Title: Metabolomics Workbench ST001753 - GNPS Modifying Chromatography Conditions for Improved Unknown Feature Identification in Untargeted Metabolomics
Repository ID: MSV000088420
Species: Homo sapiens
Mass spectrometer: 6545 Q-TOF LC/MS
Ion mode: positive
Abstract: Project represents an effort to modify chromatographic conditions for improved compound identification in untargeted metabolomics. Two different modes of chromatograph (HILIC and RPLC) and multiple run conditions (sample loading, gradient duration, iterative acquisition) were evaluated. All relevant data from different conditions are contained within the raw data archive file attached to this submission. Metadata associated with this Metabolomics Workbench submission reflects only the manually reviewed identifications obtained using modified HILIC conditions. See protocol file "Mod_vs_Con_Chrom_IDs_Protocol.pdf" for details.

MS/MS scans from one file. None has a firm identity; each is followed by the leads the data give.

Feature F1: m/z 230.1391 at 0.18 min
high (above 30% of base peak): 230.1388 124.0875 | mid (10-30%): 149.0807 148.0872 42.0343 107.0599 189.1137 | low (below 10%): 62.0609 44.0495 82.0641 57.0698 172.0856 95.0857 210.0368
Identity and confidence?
Best ion formula, uncertain: C12H16N5+. Estimated probability 0.67.
Assigned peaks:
- 42.0343: C2H4N+
- 44.0495: C2H6N+
- 57.0698: C4H9+
- 82.0641: C5H8N+
- 95.0857: C7H11+
- 107.0599: C6H7N2+
- 124.0875: C6H10N3+
- 148.0872: C8H10N3+ (loss of C4H6N2)
- 189.1137: C10H13N4+ (loss of C2H3N)
- 230.1388: C12H16N5+ precursor

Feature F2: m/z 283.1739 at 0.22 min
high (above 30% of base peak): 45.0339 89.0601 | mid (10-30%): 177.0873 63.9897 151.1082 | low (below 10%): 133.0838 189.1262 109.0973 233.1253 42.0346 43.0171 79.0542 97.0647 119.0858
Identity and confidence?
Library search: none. Candidate ion formulas, none certain: C12H27O7+ (49% of fragment height). The first would be C12H26O7 as [M+H]+. If C12H27O7+: peaks explained: 89.0601 C4H9O2+, 45.0339 C2H5O+, 43.0171 C2H3O+.

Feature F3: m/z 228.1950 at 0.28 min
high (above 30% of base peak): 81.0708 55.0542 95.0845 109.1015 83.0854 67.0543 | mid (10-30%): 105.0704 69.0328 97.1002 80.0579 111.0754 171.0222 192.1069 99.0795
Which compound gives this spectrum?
Ion formula C13H26NO2+; adduct and structure open. Estimated probability 1.00.
Assigned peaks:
- 55.0542: C4H7+
- 67.0543: C5H7+
- 69.0328: C4H5O+
- 83.0854: C6H11+
- 95.0845: C7H11+
- 97.1002: C7H13+
- 99.0795: C6H11O+
- 105.0704: C8H9+
- 109.1015: C8H13+

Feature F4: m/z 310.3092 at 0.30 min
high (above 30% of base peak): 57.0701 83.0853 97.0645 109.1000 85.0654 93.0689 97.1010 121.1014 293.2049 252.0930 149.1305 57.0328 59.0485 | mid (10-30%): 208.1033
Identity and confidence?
Best ion formula, uncertain: C20H40NO+. Estimated probability 0.59.
Assigned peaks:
- 57.0328: C3H5O+
- 57.0701: C4H9+
- 59.0485: C3H7O+
- 83.0853: C6H11+
- 85.0654: C5H9O+
- 93.0689: C7H9+
- 97.0645: C6H9O+
- 97.1010: C7H13+
- 109.1000: C8H13+
- 121.1014: C9H13+

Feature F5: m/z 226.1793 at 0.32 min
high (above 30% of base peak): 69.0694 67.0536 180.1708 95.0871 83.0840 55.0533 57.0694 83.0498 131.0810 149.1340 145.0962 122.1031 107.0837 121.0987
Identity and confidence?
Ion formula C13H24NO2+; adduct and structure open. This scan alone may not settle the call. Some main peaks are unassigned, so the spectrum may be mixed.

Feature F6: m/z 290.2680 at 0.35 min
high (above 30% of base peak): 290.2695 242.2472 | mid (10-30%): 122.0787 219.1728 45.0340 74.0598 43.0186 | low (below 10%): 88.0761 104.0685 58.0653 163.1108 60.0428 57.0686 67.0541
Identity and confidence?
Best ion formula, uncertain: C16H36NO3+. Estimated probability 0.86.
Assigned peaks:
- 43.0186: C2H3O+
- 45.0340: C2H5O+
- 58.0653: C3H8N+
- 67.0541: C5H7+
- 74.0598: C3H8NO+
- 88.0761: C4H10NO+
- 242.2472: C15H32NO+ (loss of CH4O2)
- 290.2695: C16H36NO3+ precursor

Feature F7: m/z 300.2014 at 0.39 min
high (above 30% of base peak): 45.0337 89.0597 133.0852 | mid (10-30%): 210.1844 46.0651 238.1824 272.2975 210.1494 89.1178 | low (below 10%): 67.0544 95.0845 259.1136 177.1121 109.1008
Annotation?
[M+NH4]+ of C12H26O7, probably Hexaethylene glycol, OCCOCCOCCOCCOCCOCCO. Estimated probability 0.87.
Ranked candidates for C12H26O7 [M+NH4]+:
- Hexaethylene glycol, OCCOCCOCCOCCOCCOCCO: 0.87
- something else: 0.13
Assigned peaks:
- 45.0337: C2H5O+
- 67.0544: C5H7+
- 89.0597: C4H9O2+ (*CCOCCO)
- 95.0845: C7H11+
- 133.0852: C6H13O3+ (*CCOCCOCCO)
- 210.1494: C12H20NO2+ (loss of H10O5)

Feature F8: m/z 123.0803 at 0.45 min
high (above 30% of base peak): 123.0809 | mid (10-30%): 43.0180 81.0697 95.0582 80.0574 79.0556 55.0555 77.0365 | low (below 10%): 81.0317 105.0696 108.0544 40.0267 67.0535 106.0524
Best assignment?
Ion formula C8H11O+; adduct and structure open.

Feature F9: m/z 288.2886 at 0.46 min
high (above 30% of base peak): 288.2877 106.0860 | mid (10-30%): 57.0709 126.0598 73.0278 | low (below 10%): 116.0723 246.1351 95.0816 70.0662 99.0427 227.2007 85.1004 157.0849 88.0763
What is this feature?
Ion formula C17H38NO2+; adduct and structure open. Estimated probability 0.94.
Ranked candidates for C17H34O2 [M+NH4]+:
- Methyl hexadecanoate, CCCCCCCCCCCCCCCC(=O)OC: 0.30
- FA 17:0, CCCCCCCCCCCCCCCCC(=O)O: 0.14
- something else: 0.56
Assigned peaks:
- 73.0278: C3H5O2+
- 85.1004: C6H13+
- 88.0763: C4H10NO+
- 106.0860: C4H12NO2+
- 288.2877: C17H38NO2+ precursor

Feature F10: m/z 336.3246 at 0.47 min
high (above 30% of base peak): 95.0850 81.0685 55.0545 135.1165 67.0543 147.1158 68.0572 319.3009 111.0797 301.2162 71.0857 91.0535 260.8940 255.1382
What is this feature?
Tentatively the lipid FA 22:2 amide (C22H41NO, [M+H]+). Estimated probability 0.58.
Assigned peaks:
- 55.0545: C4H7+
- 67.0543: C5H7+
- 71.0857: C5H11+
- 91.0535: C7H7+
- 95.0850: C7H11+
- 111.0797: C7H11O+
- 135.1165: C10H15+
- 147.1158: C11H15+
- 319.3009: C22H39O+ (loss of NH3)

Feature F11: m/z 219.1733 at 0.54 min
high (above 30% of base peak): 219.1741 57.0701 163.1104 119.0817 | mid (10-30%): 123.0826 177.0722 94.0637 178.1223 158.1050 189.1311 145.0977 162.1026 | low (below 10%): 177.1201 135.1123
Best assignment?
Best ion formula, uncertain: C15H23O+. This scan alone may not settle the call.

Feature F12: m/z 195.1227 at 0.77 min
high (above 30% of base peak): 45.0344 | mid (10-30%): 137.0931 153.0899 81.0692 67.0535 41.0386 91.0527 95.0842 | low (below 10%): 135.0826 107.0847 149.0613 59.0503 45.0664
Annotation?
Best ion formula, uncertain: C8H19O5+. Estimated probability 0.80.
Ranked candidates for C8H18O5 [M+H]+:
- octane-1,2,3,4,8-pentol, OCCCCC(O)C(O)C(O)CO: 0.16
- octane-1,1,5,7,8-pentol, OCC(O)CC(O)CCCC(O)O: 0.05
- something else: 0.79
Assigned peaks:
- 41.0386: C3H5+
- 45.0344: C2H5O+
- 67.0535: C5H7+
- 81.0692: C6H9+

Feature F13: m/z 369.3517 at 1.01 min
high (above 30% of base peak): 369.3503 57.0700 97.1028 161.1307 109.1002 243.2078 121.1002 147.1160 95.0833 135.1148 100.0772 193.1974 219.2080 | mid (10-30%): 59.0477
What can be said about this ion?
Ion formula C27H45+; adduct and structure open. Some main peaks are unassigned, so the spectrum may be mixed.

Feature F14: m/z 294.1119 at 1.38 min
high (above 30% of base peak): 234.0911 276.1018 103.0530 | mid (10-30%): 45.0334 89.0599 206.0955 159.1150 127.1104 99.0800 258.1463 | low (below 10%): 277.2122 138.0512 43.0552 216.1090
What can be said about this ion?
[M+H]+ of C18H15NO3, probably oxaprozin, O=C(O)CCc1nc(-c2ccccc2)c(-c2ccccc2)o1. Likely class: Azoles. Estimated probability 0.86.
Ranked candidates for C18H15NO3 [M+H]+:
- oxaprozin, O=C(O)CCc1nc(-c2ccccc2)c(-c2ccccc2)o1: 0.86
- something else: 0.14
Assigned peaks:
- 43.0552: C3H7+
- 45.0334: C2H5O+
- 206.0955: C15H12N+ (loss of C3H4O3)
- 234.0911: C16H12NO+ (*Cc1nc(-c2ccccc2)c(-c2ccccc2)o1)
- 276.1018: C18H14NO2+ (loss of H2O)

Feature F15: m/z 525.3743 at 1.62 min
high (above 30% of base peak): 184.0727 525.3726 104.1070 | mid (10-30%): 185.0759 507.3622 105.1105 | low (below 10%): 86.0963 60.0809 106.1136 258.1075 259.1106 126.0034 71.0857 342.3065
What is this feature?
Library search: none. No formula scored well. Losses from the precursor: H2O to 507.3622. Low-mass fragments fit 104.1070 C5H14NO+.
